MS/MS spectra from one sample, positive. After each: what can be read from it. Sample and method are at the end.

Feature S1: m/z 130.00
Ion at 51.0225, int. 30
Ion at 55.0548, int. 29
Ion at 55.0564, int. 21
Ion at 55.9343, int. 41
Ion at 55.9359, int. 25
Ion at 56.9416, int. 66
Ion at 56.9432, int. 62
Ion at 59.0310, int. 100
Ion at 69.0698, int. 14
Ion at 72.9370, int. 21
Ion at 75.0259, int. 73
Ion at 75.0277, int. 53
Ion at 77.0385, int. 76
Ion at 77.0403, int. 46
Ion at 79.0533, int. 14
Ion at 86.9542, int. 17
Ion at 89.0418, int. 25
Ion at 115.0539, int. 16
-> No confident formula. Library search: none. RT = 722 s

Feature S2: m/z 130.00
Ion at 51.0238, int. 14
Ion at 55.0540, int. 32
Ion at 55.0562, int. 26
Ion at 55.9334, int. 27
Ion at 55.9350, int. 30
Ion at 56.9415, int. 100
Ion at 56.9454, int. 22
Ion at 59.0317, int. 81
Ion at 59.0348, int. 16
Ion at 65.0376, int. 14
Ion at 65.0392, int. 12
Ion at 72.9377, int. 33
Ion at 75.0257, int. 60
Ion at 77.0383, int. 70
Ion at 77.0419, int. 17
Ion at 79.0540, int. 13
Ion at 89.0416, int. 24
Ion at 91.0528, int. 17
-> No confident formula. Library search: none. RT = 720 s

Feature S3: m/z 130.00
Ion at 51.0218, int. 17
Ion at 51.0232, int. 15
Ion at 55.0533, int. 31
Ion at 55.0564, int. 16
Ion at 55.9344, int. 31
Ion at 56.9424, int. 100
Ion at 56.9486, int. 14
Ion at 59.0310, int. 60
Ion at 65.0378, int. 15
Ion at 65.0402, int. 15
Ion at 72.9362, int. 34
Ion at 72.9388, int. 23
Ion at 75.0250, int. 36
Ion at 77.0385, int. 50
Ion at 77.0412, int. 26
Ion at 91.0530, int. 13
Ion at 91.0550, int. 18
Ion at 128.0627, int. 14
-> No confident formula. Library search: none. RT = 718 s

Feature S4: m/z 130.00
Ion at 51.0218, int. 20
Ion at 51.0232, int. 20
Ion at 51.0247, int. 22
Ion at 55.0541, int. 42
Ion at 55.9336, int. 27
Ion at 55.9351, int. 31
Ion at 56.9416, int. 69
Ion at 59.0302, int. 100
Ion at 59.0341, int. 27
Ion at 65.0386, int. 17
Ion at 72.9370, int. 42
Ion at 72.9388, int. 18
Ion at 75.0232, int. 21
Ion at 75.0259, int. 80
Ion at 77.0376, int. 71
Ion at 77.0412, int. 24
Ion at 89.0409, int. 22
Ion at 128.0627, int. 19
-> No confident formula. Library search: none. RT = 721 s

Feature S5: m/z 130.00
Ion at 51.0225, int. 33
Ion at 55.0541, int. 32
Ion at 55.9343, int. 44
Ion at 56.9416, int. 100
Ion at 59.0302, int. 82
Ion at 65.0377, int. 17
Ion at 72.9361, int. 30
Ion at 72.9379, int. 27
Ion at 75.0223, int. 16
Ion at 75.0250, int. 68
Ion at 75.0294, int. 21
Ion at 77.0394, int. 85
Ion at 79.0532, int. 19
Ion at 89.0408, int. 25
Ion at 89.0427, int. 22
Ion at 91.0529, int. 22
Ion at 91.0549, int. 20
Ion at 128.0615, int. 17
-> No confident formula. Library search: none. RT = 718 s

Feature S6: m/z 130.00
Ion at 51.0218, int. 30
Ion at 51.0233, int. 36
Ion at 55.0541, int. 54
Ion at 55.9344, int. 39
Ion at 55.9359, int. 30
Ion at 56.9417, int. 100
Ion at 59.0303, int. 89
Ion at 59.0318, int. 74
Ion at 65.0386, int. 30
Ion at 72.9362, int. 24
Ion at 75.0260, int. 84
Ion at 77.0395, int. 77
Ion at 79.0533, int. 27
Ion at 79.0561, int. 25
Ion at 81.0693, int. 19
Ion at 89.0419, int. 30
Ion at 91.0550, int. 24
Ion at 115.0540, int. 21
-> No confident formula. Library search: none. RT = 729 s

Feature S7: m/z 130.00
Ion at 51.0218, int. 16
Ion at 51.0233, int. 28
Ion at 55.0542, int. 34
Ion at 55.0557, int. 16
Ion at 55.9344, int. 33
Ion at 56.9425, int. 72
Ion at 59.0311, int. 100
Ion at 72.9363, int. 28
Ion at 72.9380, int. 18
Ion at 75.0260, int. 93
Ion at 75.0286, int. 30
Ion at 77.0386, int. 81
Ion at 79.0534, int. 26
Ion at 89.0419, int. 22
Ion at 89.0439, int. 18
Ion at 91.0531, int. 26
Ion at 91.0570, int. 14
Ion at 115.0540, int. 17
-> No confident formula. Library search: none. RT = 730 s

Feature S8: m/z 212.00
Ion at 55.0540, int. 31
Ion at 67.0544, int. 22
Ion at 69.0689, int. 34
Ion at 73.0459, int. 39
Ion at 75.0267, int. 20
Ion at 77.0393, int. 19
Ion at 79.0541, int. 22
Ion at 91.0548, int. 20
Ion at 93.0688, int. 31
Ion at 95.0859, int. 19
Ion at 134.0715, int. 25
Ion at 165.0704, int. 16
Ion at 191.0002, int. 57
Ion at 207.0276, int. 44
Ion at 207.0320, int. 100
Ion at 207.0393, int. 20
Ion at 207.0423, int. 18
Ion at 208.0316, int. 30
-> No confident formula. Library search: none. RT = 725 s

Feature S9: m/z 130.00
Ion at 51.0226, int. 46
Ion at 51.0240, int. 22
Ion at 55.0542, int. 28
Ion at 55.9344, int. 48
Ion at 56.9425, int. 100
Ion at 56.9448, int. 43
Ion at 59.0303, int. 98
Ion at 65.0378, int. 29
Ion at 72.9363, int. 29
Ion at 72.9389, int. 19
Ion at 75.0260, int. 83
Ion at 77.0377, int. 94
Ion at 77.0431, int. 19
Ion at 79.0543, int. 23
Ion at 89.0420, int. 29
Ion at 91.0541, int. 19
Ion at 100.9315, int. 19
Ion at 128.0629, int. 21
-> No confident formula. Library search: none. RT = 727 s

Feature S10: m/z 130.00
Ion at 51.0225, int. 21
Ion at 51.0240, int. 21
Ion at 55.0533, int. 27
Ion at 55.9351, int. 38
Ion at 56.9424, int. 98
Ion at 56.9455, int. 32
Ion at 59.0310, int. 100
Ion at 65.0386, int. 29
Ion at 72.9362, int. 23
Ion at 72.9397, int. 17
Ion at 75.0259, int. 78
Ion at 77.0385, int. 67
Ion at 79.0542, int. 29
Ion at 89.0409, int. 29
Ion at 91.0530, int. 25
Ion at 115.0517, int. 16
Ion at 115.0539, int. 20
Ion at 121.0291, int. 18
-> No confident formula. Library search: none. RT = 729 s

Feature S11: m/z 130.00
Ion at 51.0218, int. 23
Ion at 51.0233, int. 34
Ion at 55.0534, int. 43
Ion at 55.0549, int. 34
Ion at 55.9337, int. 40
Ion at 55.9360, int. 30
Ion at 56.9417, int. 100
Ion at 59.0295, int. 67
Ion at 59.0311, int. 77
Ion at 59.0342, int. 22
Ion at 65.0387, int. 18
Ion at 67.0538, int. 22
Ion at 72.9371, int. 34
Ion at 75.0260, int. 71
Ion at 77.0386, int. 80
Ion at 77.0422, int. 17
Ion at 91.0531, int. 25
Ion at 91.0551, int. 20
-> No confident formula. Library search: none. RT = 728 s

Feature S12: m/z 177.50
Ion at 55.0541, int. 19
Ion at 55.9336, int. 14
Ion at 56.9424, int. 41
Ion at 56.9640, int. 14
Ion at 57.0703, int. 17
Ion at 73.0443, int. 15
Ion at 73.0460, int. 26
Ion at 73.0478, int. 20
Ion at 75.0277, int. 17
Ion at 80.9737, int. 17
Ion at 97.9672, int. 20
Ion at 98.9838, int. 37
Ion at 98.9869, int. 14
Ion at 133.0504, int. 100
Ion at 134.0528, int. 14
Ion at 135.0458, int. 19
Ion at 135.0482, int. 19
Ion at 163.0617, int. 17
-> No confident formula. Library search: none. RT = 722 s

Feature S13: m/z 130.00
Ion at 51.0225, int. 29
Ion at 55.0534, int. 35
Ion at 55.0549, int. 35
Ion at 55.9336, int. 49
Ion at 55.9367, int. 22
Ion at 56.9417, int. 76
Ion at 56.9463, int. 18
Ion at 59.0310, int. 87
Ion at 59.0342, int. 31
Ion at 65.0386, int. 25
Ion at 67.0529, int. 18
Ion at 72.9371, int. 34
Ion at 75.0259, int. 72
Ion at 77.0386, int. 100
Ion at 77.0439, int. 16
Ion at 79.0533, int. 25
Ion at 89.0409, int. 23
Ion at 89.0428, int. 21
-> No confident formula. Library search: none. RT = 726 s

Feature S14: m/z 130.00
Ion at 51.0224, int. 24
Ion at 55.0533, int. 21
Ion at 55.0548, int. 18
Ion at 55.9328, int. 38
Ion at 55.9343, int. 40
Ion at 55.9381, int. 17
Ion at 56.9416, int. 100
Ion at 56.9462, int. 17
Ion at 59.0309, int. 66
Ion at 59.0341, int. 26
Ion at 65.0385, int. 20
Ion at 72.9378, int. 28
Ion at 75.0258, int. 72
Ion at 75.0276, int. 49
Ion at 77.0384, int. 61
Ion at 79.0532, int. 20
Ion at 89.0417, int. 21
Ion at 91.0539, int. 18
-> No confident formula. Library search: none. RT = 725 s

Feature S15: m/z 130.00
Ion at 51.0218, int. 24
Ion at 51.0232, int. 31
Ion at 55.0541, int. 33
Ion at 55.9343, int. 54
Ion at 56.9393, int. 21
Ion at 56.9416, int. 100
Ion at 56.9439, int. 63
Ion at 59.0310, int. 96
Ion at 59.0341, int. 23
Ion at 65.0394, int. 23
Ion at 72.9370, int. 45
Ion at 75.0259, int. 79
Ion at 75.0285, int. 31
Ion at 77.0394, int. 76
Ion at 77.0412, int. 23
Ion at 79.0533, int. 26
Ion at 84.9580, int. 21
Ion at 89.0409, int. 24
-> No confident formula. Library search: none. RT = 722 s

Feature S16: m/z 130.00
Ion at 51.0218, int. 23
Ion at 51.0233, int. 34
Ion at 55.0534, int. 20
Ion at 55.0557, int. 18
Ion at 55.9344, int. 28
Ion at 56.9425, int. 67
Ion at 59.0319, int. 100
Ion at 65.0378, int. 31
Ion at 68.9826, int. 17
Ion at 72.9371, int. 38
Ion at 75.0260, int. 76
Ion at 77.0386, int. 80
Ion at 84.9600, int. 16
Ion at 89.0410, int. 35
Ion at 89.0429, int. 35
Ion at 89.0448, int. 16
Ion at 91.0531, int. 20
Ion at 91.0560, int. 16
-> No confident formula. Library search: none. RT = 728 s

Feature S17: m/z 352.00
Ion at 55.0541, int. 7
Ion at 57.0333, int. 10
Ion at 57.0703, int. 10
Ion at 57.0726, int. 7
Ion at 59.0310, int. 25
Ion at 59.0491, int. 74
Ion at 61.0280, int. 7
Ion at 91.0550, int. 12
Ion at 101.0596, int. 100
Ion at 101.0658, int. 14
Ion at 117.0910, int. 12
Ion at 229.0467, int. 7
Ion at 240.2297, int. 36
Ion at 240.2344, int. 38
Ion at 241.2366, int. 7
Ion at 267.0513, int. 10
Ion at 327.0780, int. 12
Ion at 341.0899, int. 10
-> Fragments with one fitting formula: 117.0910 C6H13O2+, 101.0596 C5H9O2+, 61.0280 C2H5O2+, 59.0491 C3H7O+, 57.0703 C4H9+, 57.0333 C3H5O+, 55.0541 C4H7+. No confident formula. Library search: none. RT = 724 s

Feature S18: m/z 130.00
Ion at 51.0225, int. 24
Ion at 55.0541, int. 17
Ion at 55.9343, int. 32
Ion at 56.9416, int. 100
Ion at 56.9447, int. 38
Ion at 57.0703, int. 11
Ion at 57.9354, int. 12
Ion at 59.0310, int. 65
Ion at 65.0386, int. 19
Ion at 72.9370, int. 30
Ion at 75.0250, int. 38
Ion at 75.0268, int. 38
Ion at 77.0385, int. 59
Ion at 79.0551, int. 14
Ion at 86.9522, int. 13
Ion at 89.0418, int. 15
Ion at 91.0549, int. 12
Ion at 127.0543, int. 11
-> No confident formula. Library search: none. RT = 725 s

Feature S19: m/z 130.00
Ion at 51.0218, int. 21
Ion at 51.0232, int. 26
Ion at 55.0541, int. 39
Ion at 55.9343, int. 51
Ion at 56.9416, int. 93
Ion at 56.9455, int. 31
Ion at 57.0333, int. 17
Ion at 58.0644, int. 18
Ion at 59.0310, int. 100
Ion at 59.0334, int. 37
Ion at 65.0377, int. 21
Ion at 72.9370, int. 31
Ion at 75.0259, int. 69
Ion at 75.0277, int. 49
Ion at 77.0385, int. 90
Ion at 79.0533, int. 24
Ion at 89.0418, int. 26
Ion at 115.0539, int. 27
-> No confident formula. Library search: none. RT = 726 s

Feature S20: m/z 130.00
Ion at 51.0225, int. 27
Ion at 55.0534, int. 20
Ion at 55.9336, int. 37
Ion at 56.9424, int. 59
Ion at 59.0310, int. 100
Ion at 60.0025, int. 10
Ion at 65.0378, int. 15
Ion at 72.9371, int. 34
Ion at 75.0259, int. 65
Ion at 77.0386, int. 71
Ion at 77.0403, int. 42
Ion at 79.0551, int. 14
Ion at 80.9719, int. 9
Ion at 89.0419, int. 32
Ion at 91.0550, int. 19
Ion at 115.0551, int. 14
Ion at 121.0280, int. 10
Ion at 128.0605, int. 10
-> No confident formula. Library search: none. RT = 721 s

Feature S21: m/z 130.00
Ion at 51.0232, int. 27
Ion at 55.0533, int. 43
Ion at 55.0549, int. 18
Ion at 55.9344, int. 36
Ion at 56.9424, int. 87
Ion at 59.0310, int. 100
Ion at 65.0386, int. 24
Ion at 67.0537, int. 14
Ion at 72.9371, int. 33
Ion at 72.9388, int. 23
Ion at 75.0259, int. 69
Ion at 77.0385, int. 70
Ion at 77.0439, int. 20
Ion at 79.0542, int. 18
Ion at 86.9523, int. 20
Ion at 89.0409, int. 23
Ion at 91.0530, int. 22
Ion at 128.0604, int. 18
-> No confident formula. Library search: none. RT = 723 s

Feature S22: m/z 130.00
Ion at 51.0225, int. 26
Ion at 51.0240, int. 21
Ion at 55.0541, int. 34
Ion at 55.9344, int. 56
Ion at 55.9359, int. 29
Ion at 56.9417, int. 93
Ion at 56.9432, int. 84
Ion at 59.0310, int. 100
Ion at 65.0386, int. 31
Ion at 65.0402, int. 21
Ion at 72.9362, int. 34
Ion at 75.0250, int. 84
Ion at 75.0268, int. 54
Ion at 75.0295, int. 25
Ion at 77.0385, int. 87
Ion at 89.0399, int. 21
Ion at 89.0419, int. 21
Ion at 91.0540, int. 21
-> No confident formula. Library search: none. RT = 719 s

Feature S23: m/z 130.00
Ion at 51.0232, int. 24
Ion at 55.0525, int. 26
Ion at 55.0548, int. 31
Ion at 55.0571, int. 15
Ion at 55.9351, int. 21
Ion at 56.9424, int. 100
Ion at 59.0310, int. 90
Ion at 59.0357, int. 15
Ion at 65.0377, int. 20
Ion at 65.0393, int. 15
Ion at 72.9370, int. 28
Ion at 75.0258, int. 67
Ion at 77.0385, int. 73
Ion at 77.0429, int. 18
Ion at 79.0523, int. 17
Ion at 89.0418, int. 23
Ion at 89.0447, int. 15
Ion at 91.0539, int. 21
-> No confident formula. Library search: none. RT = 724 s

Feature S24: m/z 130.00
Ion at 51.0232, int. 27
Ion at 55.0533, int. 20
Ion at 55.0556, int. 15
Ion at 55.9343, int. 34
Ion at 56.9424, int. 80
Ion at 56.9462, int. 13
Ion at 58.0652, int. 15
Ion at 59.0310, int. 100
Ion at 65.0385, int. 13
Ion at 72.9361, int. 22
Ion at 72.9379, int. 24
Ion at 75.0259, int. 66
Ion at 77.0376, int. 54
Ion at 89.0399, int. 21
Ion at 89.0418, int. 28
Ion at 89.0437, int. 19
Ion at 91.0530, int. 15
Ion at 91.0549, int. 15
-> No confident formula. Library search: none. RT = 719 s

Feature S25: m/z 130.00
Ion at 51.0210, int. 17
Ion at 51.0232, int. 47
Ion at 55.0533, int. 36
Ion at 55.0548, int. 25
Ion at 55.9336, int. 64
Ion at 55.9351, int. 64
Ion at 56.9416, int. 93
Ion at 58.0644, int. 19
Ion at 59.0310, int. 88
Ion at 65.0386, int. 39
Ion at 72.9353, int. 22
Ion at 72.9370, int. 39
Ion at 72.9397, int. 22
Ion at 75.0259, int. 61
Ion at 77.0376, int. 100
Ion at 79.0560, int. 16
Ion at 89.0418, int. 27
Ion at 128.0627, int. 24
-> No confident formula. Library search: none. RT = 723 s

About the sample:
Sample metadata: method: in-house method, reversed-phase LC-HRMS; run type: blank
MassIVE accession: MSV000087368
